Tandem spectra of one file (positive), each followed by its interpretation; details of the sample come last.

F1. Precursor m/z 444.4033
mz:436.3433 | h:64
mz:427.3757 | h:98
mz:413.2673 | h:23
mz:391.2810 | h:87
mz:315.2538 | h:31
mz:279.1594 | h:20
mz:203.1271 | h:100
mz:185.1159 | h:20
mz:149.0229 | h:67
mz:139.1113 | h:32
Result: Ion formula probably C26H54NO4+. tR 335 s.

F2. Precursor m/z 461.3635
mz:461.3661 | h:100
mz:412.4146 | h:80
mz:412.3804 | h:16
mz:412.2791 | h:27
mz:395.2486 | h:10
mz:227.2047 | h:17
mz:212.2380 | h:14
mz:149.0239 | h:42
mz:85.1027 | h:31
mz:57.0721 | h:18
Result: Ion formula probably C29H49O4+. tR 352 s.

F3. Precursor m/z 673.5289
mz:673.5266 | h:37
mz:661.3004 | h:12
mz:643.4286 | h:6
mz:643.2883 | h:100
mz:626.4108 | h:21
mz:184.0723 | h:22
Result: The ion is C37H74N2O6P+. Some main peaks are unassigned, so the spectrum may be mixed. tR 275 s.

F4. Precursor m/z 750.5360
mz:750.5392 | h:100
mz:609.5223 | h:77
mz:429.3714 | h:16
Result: The ion is C43H77NO7P+. tR 400 s.

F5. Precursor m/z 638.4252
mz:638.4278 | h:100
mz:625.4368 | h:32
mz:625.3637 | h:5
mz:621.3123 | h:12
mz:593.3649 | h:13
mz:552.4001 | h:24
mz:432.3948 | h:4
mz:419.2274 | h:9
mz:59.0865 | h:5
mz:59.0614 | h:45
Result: Mass differences fit C2H7N to 593.3649. Small ions: 59.0865 C4H11+, 59.0614 C2H7N2+. tR 194 s.

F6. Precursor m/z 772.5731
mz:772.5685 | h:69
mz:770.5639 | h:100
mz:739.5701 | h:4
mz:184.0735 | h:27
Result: Ion formula probably C43H81NO8P+. What was isolated is the M+2 isotope of that ion. (p = 0.51). tR 371 s.

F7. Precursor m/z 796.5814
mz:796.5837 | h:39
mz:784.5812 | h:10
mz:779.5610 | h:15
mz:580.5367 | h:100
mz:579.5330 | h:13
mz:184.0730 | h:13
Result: Ion formula probably C45H83NO8P+. (p = 0.65). tR 387 s.
Annotated peaks: 184.0730 = C5H15NO4P+; 579.5330 = C37H71O4+; 779.5610 = C45H80O8P+; 796.5837 = C45H83NO8P+ precursor

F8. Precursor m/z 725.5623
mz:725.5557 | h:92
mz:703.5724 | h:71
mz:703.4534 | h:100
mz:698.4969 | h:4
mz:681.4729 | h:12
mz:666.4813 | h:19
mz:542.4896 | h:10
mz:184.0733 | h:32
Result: Ion formula probably C41H78N2O6P+. This scan alone may not settle the call. Some main peaks are unassigned, so the spectrum may be mixed. tR 368 s.

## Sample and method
Source: Mus musculus
Material: plasma
Time: 10 months
Treatment: maternal control diet, no BPA
Dataset: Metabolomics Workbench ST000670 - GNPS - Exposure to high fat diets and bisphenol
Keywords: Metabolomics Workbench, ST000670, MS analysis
